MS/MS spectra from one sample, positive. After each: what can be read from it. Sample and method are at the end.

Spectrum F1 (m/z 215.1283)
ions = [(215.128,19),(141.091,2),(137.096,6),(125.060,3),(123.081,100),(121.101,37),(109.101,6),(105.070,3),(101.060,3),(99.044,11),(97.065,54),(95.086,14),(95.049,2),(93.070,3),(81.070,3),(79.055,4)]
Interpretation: Likely formula C11H18O4 ([M+H]+, ion C11H19O4+). (p = 0.88). Elutes at 6.6 min.
Peak formulas, by exact mass: 95.086 C7H11+; 97.065 C6H9O+; 99.044 C5H7O2+; 109.101 C8H13+; 121.101 C9H13+ loss of C2H6O4; 123.081 C8H11O+ loss of C3H8O3; 137.096 C9H13O+ loss of C2H6O3; 215.128 precursor

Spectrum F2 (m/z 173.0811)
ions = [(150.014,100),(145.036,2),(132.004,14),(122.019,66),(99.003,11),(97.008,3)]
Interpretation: The ion is C8H13O4+. Another ion of the same compound would help confirm this. Much of the strong signal is not assigned to this ion. Elutes at 6.6 min.

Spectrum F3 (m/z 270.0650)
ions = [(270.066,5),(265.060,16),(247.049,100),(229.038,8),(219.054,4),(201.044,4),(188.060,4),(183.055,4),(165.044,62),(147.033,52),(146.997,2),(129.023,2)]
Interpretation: Probably not a sample metabolite as such: calcium adduct ion, CaC10H16NO5+. (p = 0.81). Elutes at 6.7 min.

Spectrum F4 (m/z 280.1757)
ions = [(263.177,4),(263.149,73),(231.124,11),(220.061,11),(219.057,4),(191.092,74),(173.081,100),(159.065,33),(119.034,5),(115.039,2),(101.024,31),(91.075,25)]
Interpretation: Likely formula C12H22O6 ([M+NH4]+, ion C12H26NO6+). (p = 0.99). Elutes at 6.7 min.
Peak formulas, by exact mass: 91.075 C4H11O2+; 101.024 C4H5O3+; 119.034 C4H7O4+; 191.092 C8H15O5+ loss of C4H11NO; 231.124 C11H19O5+ loss of CH7NO; 263.149 C12H23O6+ loss of NH3
Chance of each structure for C12H22O6 [M+NH4]+: bis(2-methoxypropyl) butanedioate, COC(C)COC(=O)CCC(=O)OCC(C)OC 0.15; bis(3-methoxypropyl) butanedioate, COCCCOC(=O)CCC(=O)OCCCOC (in silico) 0.13; bis(2-methoxypropyl) 2-methylpropanedioate, COC(C)COC(=O)C(C)C(=O)OCC(C)OC 0.03; bis(1-methoxypropan-2-yl) butanedioate, COCC(C)OC(=O)CCC(=O)OC(C)COC (in silico) 0.03; none of these 0.66

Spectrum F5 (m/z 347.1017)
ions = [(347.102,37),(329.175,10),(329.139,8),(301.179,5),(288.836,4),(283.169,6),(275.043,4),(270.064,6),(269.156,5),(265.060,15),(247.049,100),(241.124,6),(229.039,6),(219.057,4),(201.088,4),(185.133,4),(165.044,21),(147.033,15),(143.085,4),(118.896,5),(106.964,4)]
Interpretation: Probably not a sample metabolite as such: calcium adduct ion, CaC13H23O8+. (p = 0.56). Elutes at 6.7 min.

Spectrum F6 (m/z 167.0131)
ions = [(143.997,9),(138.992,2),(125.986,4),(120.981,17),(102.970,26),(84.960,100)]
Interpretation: Reads as inorganic or metal-containing ion. (p = 0.80). Elutes at 6.7 min.

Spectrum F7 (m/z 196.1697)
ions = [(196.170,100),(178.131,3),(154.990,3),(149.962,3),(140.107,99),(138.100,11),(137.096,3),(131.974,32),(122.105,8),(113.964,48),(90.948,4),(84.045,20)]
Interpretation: Likely formula C12H21NO ([M+H]+, ion C12H22NO+). (p = 0.75). Elutes at 6.8 min.
Peak formulas, by exact mass: 84.045 C4H6NO+; 140.107 C8H14NO+ loss of C4H8; 196.170 precursor

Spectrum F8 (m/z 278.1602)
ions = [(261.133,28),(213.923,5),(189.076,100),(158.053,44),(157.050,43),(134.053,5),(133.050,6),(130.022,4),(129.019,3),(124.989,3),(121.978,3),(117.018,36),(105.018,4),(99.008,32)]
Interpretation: Likely formula C12H20O6 ([M+NH4]+, ion C12H24NO6+). (p = 0.86). Elutes at 6.8 min.
Peak formulas, by exact mass: 99.008 C4H3O3+; 105.018 C3H5O4+; 117.018 C4H5O4+; 133.050 C5H9O4+; 189.076 C8H13O5+ loss of C4H11NO; 261.133 C12H21O6+ loss of NH3

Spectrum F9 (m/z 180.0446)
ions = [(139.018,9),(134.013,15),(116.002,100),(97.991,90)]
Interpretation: Probably not a sample metabolite as such: calcium adduct ion, CaC6H10N3O+. (p = 0.90). Elutes at 6.9 min.

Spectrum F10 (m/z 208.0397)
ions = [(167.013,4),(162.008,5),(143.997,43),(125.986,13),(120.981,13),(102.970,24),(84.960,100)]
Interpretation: Probably not a sample metabolite as such: calcium adduct ion, CaC7H10N3O2+. (p = 0.80). Elutes at 7.0 min.

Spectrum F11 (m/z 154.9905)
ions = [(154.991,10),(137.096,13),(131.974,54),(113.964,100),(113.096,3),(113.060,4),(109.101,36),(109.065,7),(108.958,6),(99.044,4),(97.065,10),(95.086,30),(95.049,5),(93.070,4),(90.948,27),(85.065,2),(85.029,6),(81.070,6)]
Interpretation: Probably not a sample metabolite as such: iron adduct ion, FeC4H7N2O+. (p = 0.92). Elutes at 7.1 min.

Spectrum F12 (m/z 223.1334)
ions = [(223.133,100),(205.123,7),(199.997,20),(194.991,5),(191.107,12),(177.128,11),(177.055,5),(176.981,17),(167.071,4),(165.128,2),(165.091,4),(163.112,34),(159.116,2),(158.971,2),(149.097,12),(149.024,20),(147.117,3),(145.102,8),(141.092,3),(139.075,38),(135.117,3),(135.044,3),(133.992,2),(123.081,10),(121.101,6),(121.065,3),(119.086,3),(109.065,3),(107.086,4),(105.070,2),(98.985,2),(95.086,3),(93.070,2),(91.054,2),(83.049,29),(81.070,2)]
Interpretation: Likely formula C13H18O3 ([M+H]+, ion C13H19O3+). (p = 0.71). Elutes at 7.2 min.
Peak formulas, by exact mass: 81.070 C6H9+; 83.049 C5H7O+; 91.054 C7H7+; 93.070 C7H9+; 95.086 C7H11+; 105.070 C8H9+; 107.086 C8H11+; 109.065 C7H9O+; 119.086 C9H11+; 121.065 C8H9O+; 121.101 C9H13+; 123.081 C8H11O+; 135.044 C8H7O2+ loss of C5H12O; 135.117 C10H15+ loss of C3H4O3; 139.075 C8H11O2+ loss of C5H8O; 141.092 C8H13O2+ loss of C5H6O; 145.102 C11H13+ loss of C2H6O3; 147.117 C11H15+ loss of C2H4O3; 149.097 C10H13O+ loss of C3H6O2; 159.116 C12H15+ loss of CH2O2 + H2O; 163.112 C11H15O+ loss of C2H4O2; 165.091 C10H13O2+ loss of C3H6O; 165.128 C11H17O+ loss of C2H2O2; 167.071 C9H11O3+ loss of C4H8; 177.128 C12H17O+ loss of CH2O2; 191.107 C12H15O2+ loss of CH4O; 205.123 C13H17O2+ loss of H2O; 223.133 precursor
Chance of each structure for C13H18O3 [M+H]+: C=C1C2CC(C(=O)C1(C)C(=O)OC)C2(C)C 0.06; CCC12CC(=O)CC1(C(=O)OC)CC=C2C 0.06; C=CC1C2CC(C)(C)CC(=O)C12C(=O)OC 0.03; none of these 0.85

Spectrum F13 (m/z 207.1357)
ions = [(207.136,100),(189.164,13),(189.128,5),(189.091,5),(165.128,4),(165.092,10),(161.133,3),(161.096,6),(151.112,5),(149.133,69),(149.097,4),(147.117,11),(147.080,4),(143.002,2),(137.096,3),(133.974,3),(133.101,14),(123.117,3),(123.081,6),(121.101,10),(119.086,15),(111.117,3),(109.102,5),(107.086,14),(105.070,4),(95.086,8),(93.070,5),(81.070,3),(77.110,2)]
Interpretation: Fragments with one fitting formula: 165.128 C11H17O+, 151.112 C10H15O+, 133.101 C10H13+, 109.102 C8H13+, 95.086 C7H11+. Candidate ion formulas, none certain: C11H20NaO2+ (score 0.13, explains 71%). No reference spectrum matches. Elutes at 7.4 min.

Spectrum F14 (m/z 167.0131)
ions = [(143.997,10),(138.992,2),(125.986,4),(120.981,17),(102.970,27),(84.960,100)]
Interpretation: Reads as inorganic or metal-containing ion. (p = 0.80). Elutes at 7.5 min.

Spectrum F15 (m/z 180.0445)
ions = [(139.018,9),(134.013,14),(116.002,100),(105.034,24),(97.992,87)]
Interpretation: Probably not a sample metabolite as such: calcium adduct ion, CaC6H10N3O+. (p = 0.51). Elutes at 7.5 min.

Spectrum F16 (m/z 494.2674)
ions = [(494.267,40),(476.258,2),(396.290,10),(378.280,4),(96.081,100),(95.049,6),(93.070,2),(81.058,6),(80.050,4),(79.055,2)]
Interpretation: Mass differences fit H3PO4 to 396.290. Candidate ion formulas, none certain: C26H41NO6P+ (score 0.81, explains 95%). Top candidate: [M+H]+ of C26H40NO6P. If C26H41NO6P+: fragment formulas: 396.290 C26H38NO2+, 96.081 C6H10N+, 95.049 C6H7O+. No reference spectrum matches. Elutes at 7.7 min.

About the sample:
Source given for the study: environmental samples
Instrument: Q Exactive
Study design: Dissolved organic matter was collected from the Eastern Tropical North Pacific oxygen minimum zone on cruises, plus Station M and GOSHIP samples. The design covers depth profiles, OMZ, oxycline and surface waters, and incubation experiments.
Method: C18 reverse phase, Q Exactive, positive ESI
Extract: solid phase extraction (PPL), methanol
Material: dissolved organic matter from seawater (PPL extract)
Data set: Lab ETNP 2017 and 2018
Keywords: DOM, marine metabolomes
MassIVE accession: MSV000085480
